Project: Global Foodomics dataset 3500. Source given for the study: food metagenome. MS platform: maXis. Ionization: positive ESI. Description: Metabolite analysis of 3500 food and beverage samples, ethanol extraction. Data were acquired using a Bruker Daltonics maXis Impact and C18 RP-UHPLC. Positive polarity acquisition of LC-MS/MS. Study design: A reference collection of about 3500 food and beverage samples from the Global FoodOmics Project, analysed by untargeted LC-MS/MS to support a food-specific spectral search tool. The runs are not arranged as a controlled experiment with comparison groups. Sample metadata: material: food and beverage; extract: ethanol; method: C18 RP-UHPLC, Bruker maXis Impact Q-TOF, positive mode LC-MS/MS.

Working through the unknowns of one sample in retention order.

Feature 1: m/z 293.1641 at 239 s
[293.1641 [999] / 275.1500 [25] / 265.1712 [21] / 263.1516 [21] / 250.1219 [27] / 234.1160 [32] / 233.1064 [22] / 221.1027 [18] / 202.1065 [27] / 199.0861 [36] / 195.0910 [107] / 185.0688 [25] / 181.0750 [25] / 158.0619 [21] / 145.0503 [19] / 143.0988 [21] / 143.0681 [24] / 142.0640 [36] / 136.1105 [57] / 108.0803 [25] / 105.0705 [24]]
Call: Tentative composition C19H21N2O+.
Fragment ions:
105.0705 C8H9+ loss of C11H12N2O
108.0803 C7H10N+ loss of C12H11NO
181.0750 C12H9N2+ loss of C7H12O
195.0910 C13H11N2+ loss of C6H10O
199.0861 C12H11N2O+ loss of C7H10
233.1064 C16H13N2+ loss of C3H8O
234.1160 C16H14N2+•
250.1219 C17H16NO+ loss of C2H5N
265.1712 C18H21N2+ loss of CO
293.1641 C19H21N2O+ (precursor)

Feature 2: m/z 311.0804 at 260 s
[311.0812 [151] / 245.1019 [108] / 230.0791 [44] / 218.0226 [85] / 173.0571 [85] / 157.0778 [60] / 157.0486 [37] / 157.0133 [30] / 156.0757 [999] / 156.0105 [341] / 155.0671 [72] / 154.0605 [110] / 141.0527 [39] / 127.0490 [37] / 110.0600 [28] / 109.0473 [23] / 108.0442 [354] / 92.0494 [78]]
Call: Likely Sulfadimethoxine, COc1cc(NS(=O)(=O)c2ccc(N)cc2)nc(OC)n1 (C12H14N4O4S, [M+H]+). Class: Benzene and substituted derivatives.
Possible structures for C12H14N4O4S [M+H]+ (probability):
Sulfadimethoxine, COc1cc(NS(=O)(=O)c2ccc(N)cc2)nc(OC)n1: 79%
sulphamoprine, COc1cc(OC)nc(NS(=O)(=O)c2ccc(N)cc2)n1: 9%
Sulfadoxine, COc1ncnc(NS(=O)(=O)c2ccc(N)cc2)c1OC: 5%
other: 7%
Fragment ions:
92.0494 C6H6N+ (piece *c1ccc(N)cc1)
108.0442 C6H6NO+
154.0605 C6H8N3O2+ (piece *Nc1cc(OC)nc(OC)n1)
156.0105 C6H6NO2S+ (piece *S(=O)(=O)c1ccc(N)cc1)
156.0757 C6H10N3O2+ (piece *Nc1cc(OC)nc(OC)n1)
218.0226 C6H8N3O4S+ (piece *S(=O)(=O)Nc1cc(OC)nc(OC)n1)
245.1019 C12H13N4O2+ loss of H2O2S
311.0812 C12H15N4O4S+ (precursor)

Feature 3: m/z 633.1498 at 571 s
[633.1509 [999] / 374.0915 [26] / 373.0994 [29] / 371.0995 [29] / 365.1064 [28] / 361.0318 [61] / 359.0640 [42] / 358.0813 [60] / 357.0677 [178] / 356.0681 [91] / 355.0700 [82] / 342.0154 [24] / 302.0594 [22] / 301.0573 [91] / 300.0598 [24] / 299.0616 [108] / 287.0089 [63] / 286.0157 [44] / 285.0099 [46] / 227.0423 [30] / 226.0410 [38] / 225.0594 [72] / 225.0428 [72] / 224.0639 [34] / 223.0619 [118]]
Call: Reads as siloxane background ion.

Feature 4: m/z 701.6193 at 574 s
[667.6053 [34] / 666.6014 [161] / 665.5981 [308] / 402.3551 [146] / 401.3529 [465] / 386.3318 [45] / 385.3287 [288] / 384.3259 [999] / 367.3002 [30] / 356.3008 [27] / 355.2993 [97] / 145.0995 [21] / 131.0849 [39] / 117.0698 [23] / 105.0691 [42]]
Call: Tentative composition C44H81N2O4+. Class: Fatty Acyls.
Possible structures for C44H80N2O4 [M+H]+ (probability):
CCCCCCC(O)CCCCCCCCCCC(=O)NCc1cccc(CNC(=O)CCCCCCCCCCC(O)CCCCCC)c1: 28%
CCCCCCC(O)CCCCCCCCCCC(=O)NCc1ccc(CNC(=O)CCCCCCCCCCC(O)CCCCCC)cc1: 17%
CCCCCCCC(O)CCCCCCCCCC(=O)NCc1cccc(CNC(=O)CCCCCCCCCC(O)CCCCCCC)c1: 3%
other: 52%
Fragment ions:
105.0691 C8H9+
355.2993 C25H39O+
384.3259 C26H42NO+
401.3529 C26H45N2O+
665.5981 C44H77N2O2+ loss of 2 H2O
666.6014 C44H78N2O2+•

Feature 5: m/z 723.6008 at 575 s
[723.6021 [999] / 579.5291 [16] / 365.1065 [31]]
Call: Tentative composition C44H80N2NaO4+. Another ion of the same compound would help confirm this.

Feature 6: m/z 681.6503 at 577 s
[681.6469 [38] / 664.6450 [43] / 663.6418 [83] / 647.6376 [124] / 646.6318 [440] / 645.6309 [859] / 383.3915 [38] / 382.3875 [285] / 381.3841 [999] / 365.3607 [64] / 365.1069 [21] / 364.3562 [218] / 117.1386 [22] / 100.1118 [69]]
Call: [M+H]+ of C42H84N2O4; a weak lead is CCCCCCC(O)CCCCCCCCCCC(=O)NCCCCCCNC(=O)CCCCCCCCCCC(O)CCCCCC or something close to it. Class: Fatty Acyls.
Possible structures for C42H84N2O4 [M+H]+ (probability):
CCCCCCC(O)CCCCCCCCCCC(=O)NCCCCCCNC(=O)CCCCCCCCCCC(O)CCCCCC: 51%
CCCCCCCCC(O)CCCCCCCCC(=O)NCCCCCCNC(=O)CCCCCCCCC(O)CCCCCCCC: 4%
other: 45%
Fragment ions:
100.1118 C6H14N+
364.3562 C24H46NO+
381.3841 C24H49N2O+
645.6309 C42H81N2O2+ loss of 2 H2O
663.6418 C42H83N2O3+ loss of H2O
681.6469 C42H85N2O4+ (precursor)

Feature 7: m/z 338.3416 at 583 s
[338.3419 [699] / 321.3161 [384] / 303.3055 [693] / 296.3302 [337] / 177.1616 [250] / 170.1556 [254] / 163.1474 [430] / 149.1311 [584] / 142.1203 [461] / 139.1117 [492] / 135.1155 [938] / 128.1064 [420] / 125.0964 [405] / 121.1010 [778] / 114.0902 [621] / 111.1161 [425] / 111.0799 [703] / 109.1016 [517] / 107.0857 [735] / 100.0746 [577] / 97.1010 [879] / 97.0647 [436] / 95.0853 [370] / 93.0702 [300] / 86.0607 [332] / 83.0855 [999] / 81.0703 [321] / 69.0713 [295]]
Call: C22H44NO+; most likely C22H43NO as [M+H]+. No structure assigned. Class: Fatty Acyls.
Fragment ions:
81.0703 C6H9+
83.0855 C6H11+
86.0607 C4H8NO+
93.0702 C7H9+
95.0853 C7H11+
97.0647 C6H9O+
97.1010 C7H13+
107.0857 C8H11+
109.1016 C8H13+
111.0799 C7H11O+
111.1161 C8H15+
121.1010 C9H13+
125.0964 C8H13O+
128.1064 C7H14NO+
139.1117 C9H15O+ loss of C13H29N
163.1474 C12H19+ loss of C10H25NO
296.3302 C20H42N+ loss of C2H2O
303.3055 C22H39+ loss of H2O + NH3
321.3161 C22H41O+ loss of NH3
338.3419 C22H44NO+ (precursor)

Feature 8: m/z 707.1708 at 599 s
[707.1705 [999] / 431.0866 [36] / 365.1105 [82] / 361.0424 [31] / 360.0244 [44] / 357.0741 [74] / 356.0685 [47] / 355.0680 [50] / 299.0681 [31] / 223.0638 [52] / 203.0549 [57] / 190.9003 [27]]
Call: Reads as siloxane background ion. This scan alone may not settle the call.

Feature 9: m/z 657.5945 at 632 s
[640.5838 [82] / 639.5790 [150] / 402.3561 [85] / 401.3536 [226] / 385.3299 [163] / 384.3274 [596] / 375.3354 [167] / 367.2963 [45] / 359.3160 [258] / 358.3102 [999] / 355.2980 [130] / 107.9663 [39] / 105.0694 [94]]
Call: Tentative composition C42H77N2O3+.
Fragment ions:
105.0694 C8H9+
355.2980 C25H39O+
358.3102 C24H40NO+
367.2963 C21H39N2O3+
375.3354 C24H43N2O+
384.3274 C26H42NO+
401.3536 C26H45N2O+
639.5790 C42H75N2O2+ loss of H2O

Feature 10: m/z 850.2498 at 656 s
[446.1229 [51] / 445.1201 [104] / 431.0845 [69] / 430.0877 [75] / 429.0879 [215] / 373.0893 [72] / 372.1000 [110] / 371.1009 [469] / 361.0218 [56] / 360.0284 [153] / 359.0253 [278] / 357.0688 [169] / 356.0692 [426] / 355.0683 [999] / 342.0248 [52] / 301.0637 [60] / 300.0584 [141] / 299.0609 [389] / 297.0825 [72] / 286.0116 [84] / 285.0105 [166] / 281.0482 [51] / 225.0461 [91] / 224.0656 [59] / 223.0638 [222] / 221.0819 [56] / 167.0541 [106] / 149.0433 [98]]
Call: Reads as siloxane background ion.

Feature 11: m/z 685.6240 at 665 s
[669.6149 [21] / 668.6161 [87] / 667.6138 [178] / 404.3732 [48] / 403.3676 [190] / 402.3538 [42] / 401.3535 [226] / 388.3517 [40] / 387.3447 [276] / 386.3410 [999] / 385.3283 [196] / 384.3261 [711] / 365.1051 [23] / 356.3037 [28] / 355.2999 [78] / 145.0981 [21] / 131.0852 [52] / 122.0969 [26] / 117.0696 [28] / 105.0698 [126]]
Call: Tentative composition C44H81N2O3+.
Possible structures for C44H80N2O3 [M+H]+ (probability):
CCCCCCCCCCCCCCCCCC(=O)NCc1cccc(CNC(=O)CCCCCCCCCCC(O)CCCCCC)c1: 26%
other: 74%
Fragment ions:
105.0698 C8H9+
131.0852 C10H11+
355.2999 C25H39O+
384.3261 C26H42NO+
386.3410 C26H44NO+
401.3535 C26H45N2O+
403.3676 C26H47N2O+
667.6138 C44H79N2O2+ loss of H2O

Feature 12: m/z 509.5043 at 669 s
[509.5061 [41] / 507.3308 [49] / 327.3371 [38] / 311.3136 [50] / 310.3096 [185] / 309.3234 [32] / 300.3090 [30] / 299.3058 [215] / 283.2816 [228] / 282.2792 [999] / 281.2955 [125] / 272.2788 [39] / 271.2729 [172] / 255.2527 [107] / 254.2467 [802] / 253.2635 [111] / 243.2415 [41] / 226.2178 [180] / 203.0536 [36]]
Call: [M+H]+ of C32H64N2O2; a weak lead is N-[2-(tetradecanoylamino)ethyl]hexadecanamide, CCCCCCCCCCCCCCCC(=O)NCCNC(=O)CCCCCCCCCCCCC or something close to it. Class: Fatty Acyls.
Possible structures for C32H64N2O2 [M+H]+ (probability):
N-[2-(tetradecanoylamino)ethyl]hexadecanamide, CCCCCCCCCCCCCCCC(=O)NCCNC(=O)CCCCCCCCCCCCC: 50%
other: 50%
Fragment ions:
226.2178 C14H28NO+
243.2415 C14H31N2O+
253.2635 C16H33N2+
254.2467 C16H32NO+
271.2729 C16H35N2O+
281.2955 C18H37N2+
282.2792 C18H36NO+
299.3058 C18H39N2O+
310.3096 C20H40NO+ loss of C12H25NO
509.5061 C32H65N2O2+ (precursor)

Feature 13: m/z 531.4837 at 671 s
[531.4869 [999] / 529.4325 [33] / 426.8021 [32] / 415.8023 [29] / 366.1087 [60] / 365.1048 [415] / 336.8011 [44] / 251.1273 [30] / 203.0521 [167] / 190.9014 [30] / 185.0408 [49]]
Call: Ion formula C32H64N2NaO2+; adduct and structure open. Another ion of the same compound would help confirm this.

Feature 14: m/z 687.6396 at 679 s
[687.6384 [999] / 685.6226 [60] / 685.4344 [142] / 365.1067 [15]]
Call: Ion formula C42H84N2NaO3+; adduct and structure open. Another ion of the same compound would help confirm this.

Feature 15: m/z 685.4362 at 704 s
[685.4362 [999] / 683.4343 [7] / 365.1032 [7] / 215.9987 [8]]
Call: Ion formula C42H63NaO4P+; adduct and structure open. Another ion of the same compound would help confirm this.
